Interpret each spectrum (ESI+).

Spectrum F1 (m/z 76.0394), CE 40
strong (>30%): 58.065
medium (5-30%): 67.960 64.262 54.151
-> Ion formula C2H6NO2+; adduct and structure open. A better scan would help confirm this. Much of the strong signal is not assigned to this ion. Observed at 18.2 min.

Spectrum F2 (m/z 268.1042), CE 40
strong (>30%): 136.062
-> Ion formula C10H14N5O4+; adduct and structure open. A better scan would help confirm this. Observed at 18.4 min.
Ranked candidates for C10H13N5O4 [M+H]+: Adenosine, Nc1ncnc2c1ncn2C1OC(CO)C(O)C1O (0.27) | 2-(hydroxymethyl)-5-(2-imino-1H-purin-9-yl)oxolane-3,4-diol, N=c1nc2c(c[nH]1)ncn2C1OC(CO)C(O)C1O (0.04) | none of these (0.69)
Peaks: 136.062 = C5H6N5+ loss of C5H8O4

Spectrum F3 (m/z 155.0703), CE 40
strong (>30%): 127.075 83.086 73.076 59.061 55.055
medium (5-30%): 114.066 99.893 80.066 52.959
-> Ion formula probably C8H11O3+. The spectrum may be mixed. Observed at 18.4 min.

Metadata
Species: Mus musculus
Acquired on: Thermo Q Exactive Plus Orbitrap
Genotype: ApoE knockout
Treatment: untreated
Material: bone marrow-derived macrophages
This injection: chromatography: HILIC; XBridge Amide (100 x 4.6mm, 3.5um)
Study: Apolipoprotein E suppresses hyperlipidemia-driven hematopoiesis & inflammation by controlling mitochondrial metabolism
